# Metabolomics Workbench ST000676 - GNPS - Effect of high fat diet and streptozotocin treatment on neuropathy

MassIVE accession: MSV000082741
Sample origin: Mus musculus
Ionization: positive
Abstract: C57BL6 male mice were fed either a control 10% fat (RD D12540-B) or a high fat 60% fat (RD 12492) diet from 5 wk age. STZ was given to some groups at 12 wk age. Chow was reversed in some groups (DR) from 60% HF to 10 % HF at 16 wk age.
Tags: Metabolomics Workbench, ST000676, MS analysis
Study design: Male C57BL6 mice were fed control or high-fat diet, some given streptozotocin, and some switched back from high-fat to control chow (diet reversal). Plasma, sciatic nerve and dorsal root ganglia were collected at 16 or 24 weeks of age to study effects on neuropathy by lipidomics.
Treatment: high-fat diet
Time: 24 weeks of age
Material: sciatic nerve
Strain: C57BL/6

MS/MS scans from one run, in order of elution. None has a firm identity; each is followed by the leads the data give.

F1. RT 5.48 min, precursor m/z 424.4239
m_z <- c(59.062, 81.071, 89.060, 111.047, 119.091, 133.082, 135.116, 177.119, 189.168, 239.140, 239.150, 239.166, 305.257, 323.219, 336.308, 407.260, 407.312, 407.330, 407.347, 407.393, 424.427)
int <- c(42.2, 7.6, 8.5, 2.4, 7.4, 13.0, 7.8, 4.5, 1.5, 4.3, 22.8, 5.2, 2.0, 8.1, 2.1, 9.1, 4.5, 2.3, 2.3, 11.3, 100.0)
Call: Fragments with one fitting formula: 135.116 C10H15+, 89.060 C4H9O2+, 81.071 C6H9+. Possible markers: 89.060 (polyethylene glycol unit).

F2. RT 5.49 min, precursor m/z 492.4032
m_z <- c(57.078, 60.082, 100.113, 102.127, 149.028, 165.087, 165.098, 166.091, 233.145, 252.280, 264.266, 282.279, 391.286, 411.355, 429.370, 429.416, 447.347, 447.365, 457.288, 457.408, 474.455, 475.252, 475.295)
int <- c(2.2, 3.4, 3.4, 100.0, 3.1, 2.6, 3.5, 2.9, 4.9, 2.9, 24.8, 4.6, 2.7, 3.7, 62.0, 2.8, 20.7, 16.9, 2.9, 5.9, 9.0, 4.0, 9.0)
ion <- c(NA, NA, NA, NA, NA, NA, NA, NA, NA, NA, NA, "C18H36NO+", NA, NA, NA, NA, "C28H47O4+", NA, NA, NA, NA, NA, NA)
Call: Best ion formula, uncertain: C30H54NO4+. This scan alone may not settle the call. Estimated probability 0.80.

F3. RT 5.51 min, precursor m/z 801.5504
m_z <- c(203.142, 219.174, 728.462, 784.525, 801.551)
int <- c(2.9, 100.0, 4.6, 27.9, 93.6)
ion <- c(NA, "C15H23O+", "C44H62N3O6+", "C48H70N3O6+", "C48H73N4O6+ precursor")
Call: [M+NH4]+ of C48H69N3O6; best candidate, uncertain: Irganox 3114, CC(C)(C)c1cc(Cn2c(=O)n(Cc3cc(C(C)(C)C)c(O)c(C(C)(C)C)c3)c(=O)n(Cc3cc(C(C)(C)C)c(O)c(C(C)(C)C)c3)c2=O)cc(C(C)(C)C)c1O. Likely class: Benzene and substituted derivatives. Estimated probability 0.66.
Structure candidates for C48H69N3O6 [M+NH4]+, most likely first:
Irganox 3114, CC(C)(C)c1cc(Cn2c(=O)n(Cc3cc(C(C)(C)C)c(O)c(C(C)(C)C)c3)c(=O)n(Cc3cc(C(C)(C)C)c(O)c(C(C)(C)C)c3)c2=O)cc(C(C)(C)C)c1O: 0.66
something else: 0.34

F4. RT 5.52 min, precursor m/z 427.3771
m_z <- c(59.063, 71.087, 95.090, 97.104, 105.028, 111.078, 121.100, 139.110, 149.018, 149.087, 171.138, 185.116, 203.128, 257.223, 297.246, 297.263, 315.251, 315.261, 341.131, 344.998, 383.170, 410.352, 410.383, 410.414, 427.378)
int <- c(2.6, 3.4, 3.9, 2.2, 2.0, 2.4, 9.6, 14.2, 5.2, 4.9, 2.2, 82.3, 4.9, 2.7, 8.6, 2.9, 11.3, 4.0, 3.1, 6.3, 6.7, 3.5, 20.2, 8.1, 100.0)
ion <- c(NA, NA, NA, NA, NA, NA, "C9H13+", NA, NA, NA, NA, "C10H17O3+", "C10H19O4+", NA, NA, NA, "C18H35O4+", NA, NA, NA, NA, NA, NA, NA, "C26H51O4+ precursor")
Call: Likely formula C26H50O4 ([M+H]+, ion C26H51O4+). Likely class: Fatty Acyls. Estimated probability 0.82.
Structure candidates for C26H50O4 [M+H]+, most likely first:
bis (2ethylhexyl) sebacate, CCCCC(CC)COC(=O)CCCCCCCCC(=O)OCC(CC)CCCC: 0.15
Dioctyl sebacate, CCCCCCCCOC(=O)CCCCCCCCC(=O)OCCCCCCCC: 0.07
something else: 0.78

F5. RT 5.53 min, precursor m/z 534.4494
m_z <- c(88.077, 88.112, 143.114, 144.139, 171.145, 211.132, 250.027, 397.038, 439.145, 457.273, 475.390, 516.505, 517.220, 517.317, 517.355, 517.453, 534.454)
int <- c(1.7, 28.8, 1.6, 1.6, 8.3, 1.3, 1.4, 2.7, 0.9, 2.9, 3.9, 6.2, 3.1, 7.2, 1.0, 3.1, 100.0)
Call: Fragments with one fitting formula: 144.139 C8H18NO+, 88.112 C5H14N+.

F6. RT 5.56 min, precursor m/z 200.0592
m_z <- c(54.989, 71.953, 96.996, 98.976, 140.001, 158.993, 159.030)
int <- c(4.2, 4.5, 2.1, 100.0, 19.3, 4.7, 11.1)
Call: Probably not a sample metabolite as such: calcium adduct ion, CaC7H14NO3+. Estimated probability 0.58.

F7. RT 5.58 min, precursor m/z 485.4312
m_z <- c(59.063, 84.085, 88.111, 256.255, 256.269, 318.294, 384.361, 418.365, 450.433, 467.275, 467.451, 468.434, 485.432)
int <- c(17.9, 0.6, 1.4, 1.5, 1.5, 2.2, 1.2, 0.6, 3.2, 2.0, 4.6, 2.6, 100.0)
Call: The ion is C28H57N2O4+. This ion alone may not settle the call.

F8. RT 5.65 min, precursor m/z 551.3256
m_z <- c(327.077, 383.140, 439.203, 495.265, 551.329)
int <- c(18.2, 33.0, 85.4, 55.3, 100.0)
ion <- c("C18H16O4P+", "C22H24O4P+", "C26H32O4P+", "C30H40O4P+", "C34H48O4P+ precursor")
Call: Likely formula C34H47O4P ([M+H]+, ion C34H48O4P+). Likely class: Organic phosphoric acids and derivatives. Estimated probability 0.90.
Structure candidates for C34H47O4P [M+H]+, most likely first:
bis(2,4-ditert-butylphenyl) phenyl phosphate, CC(C)(C)c1ccc(OP(=O)(Oc2ccccc2)Oc2ccc(C(C)(C)C)cc2C(C)(C)C)c(C(C)(C)C)c1: 0.54
something else: 0.46

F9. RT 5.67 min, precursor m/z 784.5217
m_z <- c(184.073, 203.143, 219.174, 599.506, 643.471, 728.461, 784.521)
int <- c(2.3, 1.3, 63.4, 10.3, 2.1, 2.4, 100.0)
ion <- c(NA, NA, "C15H23O+", NA, NA, NA, "C48H70N3O6+ precursor")
Call: Likely formula C48H69N3O6 ([M+H]+, ion C48H70N3O6+). Estimated probability 0.73.
Structure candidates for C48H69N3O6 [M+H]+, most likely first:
Irganox 3114, CC(C)(C)c1cc(Cn2c(=O)n(Cc3cc(C(C)(C)C)c(O)c(C(C)(C)C)c3)c(=O)n(Cc3cc(C(C)(C)C)c(O)c(C(C)(C)C)c3)c2=O)cc(C(C)(C)C)c1O: 0.30
something else: 0.70

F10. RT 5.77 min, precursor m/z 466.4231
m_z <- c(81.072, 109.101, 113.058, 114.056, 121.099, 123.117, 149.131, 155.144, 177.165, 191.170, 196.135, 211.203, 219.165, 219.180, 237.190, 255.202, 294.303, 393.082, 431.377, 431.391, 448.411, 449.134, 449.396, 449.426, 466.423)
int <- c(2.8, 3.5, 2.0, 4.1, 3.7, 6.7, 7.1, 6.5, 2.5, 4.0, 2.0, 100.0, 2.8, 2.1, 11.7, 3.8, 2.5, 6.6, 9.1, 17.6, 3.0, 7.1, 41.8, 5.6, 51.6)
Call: Mass differences fit NH3 to 449.396. Fragments with one fitting formula: 155.144 C10H19O+, 123.117 C9H15+.

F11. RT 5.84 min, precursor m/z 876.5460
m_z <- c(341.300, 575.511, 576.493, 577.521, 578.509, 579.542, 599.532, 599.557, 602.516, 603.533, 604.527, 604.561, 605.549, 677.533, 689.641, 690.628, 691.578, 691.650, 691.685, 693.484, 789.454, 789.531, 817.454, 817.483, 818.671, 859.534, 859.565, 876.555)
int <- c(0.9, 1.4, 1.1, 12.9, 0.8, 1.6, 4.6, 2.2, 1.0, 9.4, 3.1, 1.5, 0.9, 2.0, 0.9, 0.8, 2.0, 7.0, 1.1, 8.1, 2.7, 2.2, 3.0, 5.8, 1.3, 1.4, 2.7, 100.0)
ion <- c(NA, NA, NA, NA, NA, NA, NA, NA, NA, NA, NA, NA, NA, NA, NA, NA, "C48H76NaO+", NA, NA, NA, NA, NA, NA, NA, NA, NA, NA, "C50H80NNaO8P+ precursor")
Call: Best ion formula, uncertain: C50H80NNaO8P+. This scan alone may not settle the call. Estimated probability 0.57.

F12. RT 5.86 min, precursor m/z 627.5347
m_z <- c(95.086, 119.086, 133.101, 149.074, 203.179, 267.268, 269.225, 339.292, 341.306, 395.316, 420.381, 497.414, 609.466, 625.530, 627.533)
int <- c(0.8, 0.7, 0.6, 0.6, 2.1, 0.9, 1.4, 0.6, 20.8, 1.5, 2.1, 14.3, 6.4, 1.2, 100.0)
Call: Best ion formula, uncertain: C41H71O4+. This spectrum alone may not be enough to confirm it.

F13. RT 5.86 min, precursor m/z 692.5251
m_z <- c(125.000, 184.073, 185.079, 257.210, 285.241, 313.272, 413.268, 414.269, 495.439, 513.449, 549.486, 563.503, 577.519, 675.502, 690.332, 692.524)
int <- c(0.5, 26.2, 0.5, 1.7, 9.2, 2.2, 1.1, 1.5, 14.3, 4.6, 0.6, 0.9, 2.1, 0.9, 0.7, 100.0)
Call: Candidate ion formulas, none certain: C44H70NO5+ (score 0.33, explains 86%).

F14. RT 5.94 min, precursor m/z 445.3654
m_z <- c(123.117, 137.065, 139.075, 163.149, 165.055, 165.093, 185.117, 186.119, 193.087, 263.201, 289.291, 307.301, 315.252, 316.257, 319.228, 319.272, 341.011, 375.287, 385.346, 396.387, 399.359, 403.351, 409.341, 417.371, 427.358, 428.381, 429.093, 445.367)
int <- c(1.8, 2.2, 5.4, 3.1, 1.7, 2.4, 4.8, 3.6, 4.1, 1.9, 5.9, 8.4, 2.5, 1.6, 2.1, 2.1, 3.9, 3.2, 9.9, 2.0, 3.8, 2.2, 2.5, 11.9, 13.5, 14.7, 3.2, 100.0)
ion <- c("C9H15+", NA, "C8H11O2+", NA, "C9H9O3+", NA, "C10H17O3+", NA, "C11H13O3+", "C17H27O2+", NA, "C21H39O+", NA, NA, "C20H31O3+", NA, NA, "C24H39O3+", "C27H45O+", NA, NA, NA, NA, "C28H49O2+", "C29H47O2+", NA, NA, "C29H49O3+ precursor")
Call: Best ion formula, uncertain: C29H49O3+. Estimated probability 0.54.

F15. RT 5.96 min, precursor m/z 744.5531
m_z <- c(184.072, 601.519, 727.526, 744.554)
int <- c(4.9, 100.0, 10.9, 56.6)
ion <- c("C5H15NO4P+", "C39H69O4+", "C41H76O8P+", "C41H79NO8P+ precursor")
Call: Best ion formula, uncertain: C41H79NO8P+. Estimated probability 0.64.
